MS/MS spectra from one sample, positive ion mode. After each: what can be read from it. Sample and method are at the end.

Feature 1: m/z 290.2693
tall, > 30 %: 88.076 [C4H10NO+], 242.247 [C15H32NO+ (loss of CH4O2)], 290.268 [C16H36NO3+ (precursor)] | medium, 10–30 %: 56.050 [C3H6N+], 74.061 [C3H8NO+] | short, ≤ 10 %: 55.055, 57.071 [C4H9+], 58.066 [C3H8N+], 60.045 [C2H6NO+], 67.055 [C5H7+], 69.070, 71.086 [C5H11+], 85.102 [C6H13+], 86.060 [C4H8NO+], 89.079, 90.977, 91.055, 95.086 [C7H11+], 105.070, 107.085, 118.086 [C5H12NO2+], 121.029, 122.081 [C4H12NO3+], 193.999, 243.251, 272.259, 274.092, 288.289
Call: Ion C16H36NO3+, likely [M+H]+ of C16H35NO3; structure open. Likely class: Organonitrogen compounds. (p = 0.88). RT = 2.7 min.
Chance of each structure for C16H35NO3 [M+H]+: N,N-bis(2-hydroxyethyl)dodecan-1-amine oxide, CCCCCCCCCCCC[N+]([O-])(CCO)CCO (0.49); something else (0.51)

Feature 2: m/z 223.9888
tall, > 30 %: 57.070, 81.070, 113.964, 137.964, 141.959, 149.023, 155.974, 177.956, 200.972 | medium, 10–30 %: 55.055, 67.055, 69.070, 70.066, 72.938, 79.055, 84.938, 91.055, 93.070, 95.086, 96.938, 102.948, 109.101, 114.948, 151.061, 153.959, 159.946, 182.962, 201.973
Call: Reads as inorganic or metal-containing ion. A better scan would help confirm this. (p = 0.78). RT = 2.7 min

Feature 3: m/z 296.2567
tall, > 30 %: 55.055 [C4H7+], 57.071 [C4H9+], 67.055 [C5H7+], 69.070 [C5H9+], 81.070 [C6H9+], 83.086 [C6H11+], 93.070 [C7H9+], 95.086 [C7H11+], 97.101 [C7H13+], 109.101 [C8H13+], 121.101, 279.231, 296.256 [C16H35NNaO2+ (precursor)] | medium, 10–30 %: 71.086 [C5H11+], 79.055 [C6H7+], 84.081 [C5H10N+], 85.101 [C6H13+], 91.055, 97.065 [C6H9O+], 105.070, 107.086 [C8H11+], 119.086, 123.117 [C9H15+], 135.116 [C10H15+], 136.062, 149.132 [C11H17+], 256.264 [C16H34NO+ (loss of HNaO)], 277.216
Call: Best ion formula, uncertain: C16H35NNaO2+. This ion alone may not settle the call. (p = 0.78). RT = 2.7 min

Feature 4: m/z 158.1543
tall, > 30 %: 102.092 [C5H12NO+ (loss of C4H8)], 158.154 [C9H20NO+ (precursor)] | medium, 10–30 %: 57.071 [C4H9+] | short, ≤ 10 %: 69.070 [C5H9+ (loss of C4H11NO)], 70.066 [C4H8N+ (loss of C5H12O)], 72.081, 74.938, 76.933, 84.045, 86.097, 97.065, 103.095, 112.076, 112.112 [C7H14N+ (loss of C2H6O)], 114.091, 115.964, 116.107, 117.960
Call: Ion C9H20NO+, likely [M+H]+ of C9H19NO; structure open. (p = 0.86). RT = 2.7 min

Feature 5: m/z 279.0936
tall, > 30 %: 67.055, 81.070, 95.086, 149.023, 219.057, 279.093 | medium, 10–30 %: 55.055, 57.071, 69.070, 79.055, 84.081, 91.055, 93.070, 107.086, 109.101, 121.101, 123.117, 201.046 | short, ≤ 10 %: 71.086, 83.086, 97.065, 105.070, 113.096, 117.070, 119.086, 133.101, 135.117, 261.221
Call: Neutral losses: C6H6 to 201.046. Low-mass fragments fit 113.096 C7H13O+, 97.065 C6H9O+, 95.086 C7H11+, 93.070 C7H9+, 91.055 C7H7+, 84.081 C5H10N+, 83.086 C6H11+, 81.070 C6H9+, 79.055 C6H7+, 71.086 C5H11+, 69.070 C5H9+, 67.055 C5H7+. Possible markers: 91.055 (benzyl or tropylium), 84.081 (lysine or pipecolate immonium). Formula: undetermined. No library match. RT = 2.7 min

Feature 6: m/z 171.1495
tall, > 30 %: 72.045 [C3H6NO+ (loss of C6H13N)], 84.045 [C4H6NO+ (loss of C5H13N)], 89.071 [C3H9N2O+ (loss of C6H10)], 93.058 [C6H7N+•], 130.050, 171.149 [C9H19N2O+ (precursor)] | medium, 10–30 %: 55.055 [C4H7+], 57.071 [C4H9+], 60.045 [C2H6NO+], 69.070 [C5H9+], 70.066 [C4H8N+], 83.086 [C6H11+ (loss of C3H8N2O)], 86.097 [C5H12N+ (loss of C4H7NO)], 88.953, 90.904, 92.050 [C6H6N+ (loss of C3H13NO)], 126.091 [C7H12NO+ (loss of C2H7N)], 128.951, 130.967, 131.930 | short, ≤ 10 %: 59.050 [C3H7O+], 67.055 [C5H7+], 72.081 [C4H10N+ (loss of C5H9NO)], 86.060 [C4H8NO+ (loss of C5H11N)], 89.940, 100.076 [C5H10NO+ (loss of C4H9N)], 148.977, 149.940
Call: Best ion formula, uncertain: C9H19N2O+. (p = 0.57). RT = 2.7 min

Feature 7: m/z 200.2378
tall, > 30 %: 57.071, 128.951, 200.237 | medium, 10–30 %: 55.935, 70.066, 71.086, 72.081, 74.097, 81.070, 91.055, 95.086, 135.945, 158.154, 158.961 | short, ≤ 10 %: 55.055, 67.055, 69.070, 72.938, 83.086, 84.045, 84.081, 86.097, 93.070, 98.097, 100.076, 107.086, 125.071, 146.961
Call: Composition C13H30N+; not identified further. A better scan would help confirm this. RT = 2.7 min

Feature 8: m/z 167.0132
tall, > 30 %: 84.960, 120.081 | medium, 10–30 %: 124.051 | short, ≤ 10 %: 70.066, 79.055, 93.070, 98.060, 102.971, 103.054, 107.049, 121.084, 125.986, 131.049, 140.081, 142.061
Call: Reads as inorganic or metal-containing ion. A better scan would help confirm this. (p = 0.78). RT = 2.8 min

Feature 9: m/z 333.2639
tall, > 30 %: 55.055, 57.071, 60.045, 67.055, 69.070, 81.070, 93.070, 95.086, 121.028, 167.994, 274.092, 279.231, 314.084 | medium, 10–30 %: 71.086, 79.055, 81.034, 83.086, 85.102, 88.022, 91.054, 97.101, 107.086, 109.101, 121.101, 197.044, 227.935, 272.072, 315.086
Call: Low-mass fragments fit 109.101 C8H13+, 107.086 C8H11+, 97.101 C7H13+, 95.086 C7H11+, 93.070 C7H9+, 91.054 C7H7+, 85.102 C6H13+, 83.086 C6H11+, 81.070 C6H9+, 81.034 C5H5O+, 79.055 C6H7+, 71.086 C5H11+, 69.070 C5H9+, 67.055 C5H7+. Possible markers: 91.054 (benzyl or tropylium). Formula: undetermined. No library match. RT = 2.8 min

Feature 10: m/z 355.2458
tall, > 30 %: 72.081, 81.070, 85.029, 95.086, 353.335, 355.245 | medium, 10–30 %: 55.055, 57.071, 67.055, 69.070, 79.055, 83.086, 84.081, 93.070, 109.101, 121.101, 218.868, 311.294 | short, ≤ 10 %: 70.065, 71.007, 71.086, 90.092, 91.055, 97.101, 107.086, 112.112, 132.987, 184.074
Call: Low-mass fragments fit 112.112 C7H14N+, 109.101 C8H13+, 107.086 C8H11+, 97.101 C7H13+, 95.086 C7H11+, 93.070 C7H9+, 91.055 C7H7+, 90.092 C4H12NO+, 85.029 C4H5O2+, 84.081 C5H10N+, 83.086 C6H11+, 81.070 C6H9+, 79.055 C6H7+, 72.081 C4H10N+, 71.086 C5H11+, 70.065 C4H8N+, 69.070 C5H9+, 67.055 C5H7+. Formula: undetermined. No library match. RT = 2.8 min

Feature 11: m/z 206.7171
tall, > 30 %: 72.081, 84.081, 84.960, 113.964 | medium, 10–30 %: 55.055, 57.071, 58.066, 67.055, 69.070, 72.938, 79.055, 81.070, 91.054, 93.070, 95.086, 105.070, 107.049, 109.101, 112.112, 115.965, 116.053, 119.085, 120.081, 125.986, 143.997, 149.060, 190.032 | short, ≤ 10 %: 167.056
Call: Formula: undetermined. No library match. RT = 2.8 min

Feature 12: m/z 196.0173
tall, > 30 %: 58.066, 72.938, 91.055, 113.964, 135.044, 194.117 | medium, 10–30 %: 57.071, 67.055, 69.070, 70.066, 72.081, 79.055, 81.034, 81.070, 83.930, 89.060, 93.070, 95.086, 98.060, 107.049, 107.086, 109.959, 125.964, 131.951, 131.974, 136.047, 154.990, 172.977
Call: Reads as inorganic or metal-containing ion. A better scan would help confirm this. (p = 0.78). RT = 2.8 min

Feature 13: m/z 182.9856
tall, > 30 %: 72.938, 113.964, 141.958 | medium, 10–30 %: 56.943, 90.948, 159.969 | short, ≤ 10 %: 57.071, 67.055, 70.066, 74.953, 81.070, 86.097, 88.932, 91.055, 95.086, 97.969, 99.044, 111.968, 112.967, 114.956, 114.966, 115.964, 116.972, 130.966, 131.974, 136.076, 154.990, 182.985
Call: Reads as inorganic or metal-containing ion. (p = 0.80). RT = 2.8 min

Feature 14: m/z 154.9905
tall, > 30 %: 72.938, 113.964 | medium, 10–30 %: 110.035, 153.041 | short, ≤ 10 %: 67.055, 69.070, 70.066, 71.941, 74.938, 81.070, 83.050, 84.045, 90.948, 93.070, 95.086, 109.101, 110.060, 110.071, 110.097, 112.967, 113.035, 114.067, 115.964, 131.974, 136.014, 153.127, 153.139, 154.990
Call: Likely iron adduct ion: FeC4H7N2O+. (p = 0.94). RT = 2.8 min

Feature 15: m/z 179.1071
tall, > 30 %: 57.034 [C3H5O+], 91.055 [C7H7+ (loss of C4H8O2)], 111.968, 119.049 [C8H7O+ (loss of C3H8O)], 137.045, 160.076, 179.106 [C11H15O2+ (precursor)] | medium, 10–30 %: 55.055 [C4H7+], 56.965, 58.066, 67.055 [C5H7+], 69.070 [C5H9+], 79.055 [C6H7+], 81.070 [C6H9+ (loss of C5H6O2)], 88.022, 93.070 [C7H9+ (loss of C4H6O2)], 95.086 [C7H11+ (loss of C4H4O2)], 105.070 [C8H9+ (loss of C3H6O2)], 107.086 [C8H11+ (loss of C3H4O2)], 116.972, 119.086 [C9H11+ (loss of C2H4O2)], 121.101, 132.081, 139.963, 139.988, 150.067, 151.076 [C9H11O2+ (loss of C2H4)], 161.079
Call: Ion C11H15O2+, likely [M+H]+ of C11H14O2; structure open. (p = 0.77). RT = 2.8 min

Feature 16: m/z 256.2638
tall, > 30 %: 256.263 [C16H34NO+ (precursor)] | medium, 10–30 %: 55.055 [C4H7+], 57.071 [C4H9+], 69.070 [C5H9+], 81.070 [C6H9+], 88.076 [C4H10NO+], 95.086 [C7H11+] | short, ≤ 10 %: 67.055 [C5H7+], 70.060, 71.086 [C5H11+], 72.081 [C4H10N+], 74.060 [C3H8NO+], 79.055 [C6H7+], 83.086 [C6H11+], 84.081 [C5H10N+], 91.054, 93.070 [C7H9+], 97.102 [C7H13+], 102.092 [C5H12NO+], 107.086 [C8H11+], 109.101 [C8H13+], 112.112 [C7H14N+], 121.101, 123.117 [C9H15+], 135.117 [C10H15+], 140.068, 212.238 [C14H30N+ (loss of C2H4O)], 238.099
Call: Tentatively Palmitamide, CCCCCCCCCCCCCCCC(N)=O or a related isomer (C16H33NO, [M+H]+). (p = 0.58). RT = 2.8 min.
Chance of each structure: Palmitamide, CCCCCCCCCCCCCCCC(N)=O as [M+H]+ (0.29); hexadec-11-en-2-one, CCCCC=CCCCCCCCCC(C)=O as [M+NH4]+ (0.04); something else (0.67)

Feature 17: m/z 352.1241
tall, > 30 %: 67.055 [C5H7+], 72.081 [C4H10N+], 121.028 [C7H5O2+], 167.033 [C8H7O4+], 274.092 | medium, 10–30 %: 55.055 [C4H7+], 57.070 [C4H9+], 60.045 [C2H6NO+], 69.070 [C5H9+], 70.066 [C4H8N+], 71.086 [C5H11+], 81.070 [C6H9+], 84.081 [C5H10N+], 85.029 [C4H5O2+], 86.097 [C5H12N+], 95.050 [C6H7O+], 95.086 [C7H11+], 100.076 [C5H10NO+], 112.039 [C5H6NO2+], 123.044 [C7H7O2+], 151.039 [C8H7O3+], 179.034 [C9H7O4+], 184.074 [C9H12O4+•], 197.044, 214.071 [C9H12NO5+], 275.094, 334.113 [C13H20NO9+ (loss of H2O)], 350.230
Call: Ion C13H22NO10+, likely [M+H]+ of C13H21NO10; structure open. Likely class: Organooxygen compounds. (p = 0.97). RT = 2.8 min.
Chance of each structure for C13H21NO10 [M+H]+: N-Acetyl-9-O-acetylneuraminic acid, CC(=O)NC1C(O)CC(O)(C(=O)O)OC1C(O)C(O)COC(C)=O (0.12); CC(=O)NC1C(OC(C)=O)CC(O)(C(=O)O)OC1C(O)C(O)CO (0.10); 7-O-Acetyl-N-acetylneuraminic acid, CC(=O)NC1C(O)CC(O)(C(=O)O)OC1C(OC(C)=O)C(O)CO (0.04); CC(=O)NC1C(O)CC(OC(C)=O)(C(=O)O)OC1C(O)C(O)CO (0.03); something else (0.71)

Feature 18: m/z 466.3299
tall, > 30 %: 84.081 [C5H10N+], 112.112 [C7H14N+], 129.139, 294.315 | medium, 10–30 %: 55.055 [C4H7+], 57.071 [C4H9+], 58.066 [C3H8N+], 67.055 [C5H7+], 69.070 [C5H9+], 72.081 [C4H10N+], 81.070 [C6H9+], 86.097 [C5H12N+], 95.086 [C7H11+], 104.107 [C5H14NO+], 113.000 [CH6O4P+], 184.073 [C5H15NO4P+], 312.326, 320.294, 322.309, 391.368, 393.382, 448.319 [C23H47NO5P+ (loss of H2O)], 466.329 [C23H49NO6P+ (precursor)] | short, ≤ 10 %: 70.066 [C4H8N+], 83.086 [C6H11+], 98.984 [H4O4P+], 155.010 [C3H8O5P+], 321.297
Call: Likely the lipid LPE O-18:1 (C23H48NO6P, [M+H]+). A better scan would help confirm this. (p = 0.75). RT = 2.8 min

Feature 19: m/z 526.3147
tall, > 30 %: 57.071 [C4H9+], 88.040 [C3H6NO2+], 98.984 [H4O4P+], 104.107 [C5H14NO+], 106.050 [C3H8NO3+], 155.010 [C3H8O5P+], 184.073 [C5H15NO4P+], 341.304 | medium, 10–30 %: 60.045 [C2H6NO+], 67.055 [C5H7+], 71.086 [C5H11+], 81.070 [C6H9+], 85.102 [C6H13+], 86.097 [C5H12N+], 95.086 [C7H11+], 125.000 [C2H6O4P+], 342.307, 385.273 [C18H42O6P+], 421.270, 524.373 | short, ≤ 10 %: 57.034 [C3H5O+], 60.081 [C3H10N+], 69.070 [C5H9+], 83.086 [C6H11+], 97.102 [C7H13+], 109.101 [C8H13+], 173.021 [C3H10O6P+], 354.300
Call: Composition C24H49NO9P+; not identified further. Likely class: Glycerophospholipids. (p = 1.00). RT = 2.8 min

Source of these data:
MS platform: Q Exactive Plus
Sample: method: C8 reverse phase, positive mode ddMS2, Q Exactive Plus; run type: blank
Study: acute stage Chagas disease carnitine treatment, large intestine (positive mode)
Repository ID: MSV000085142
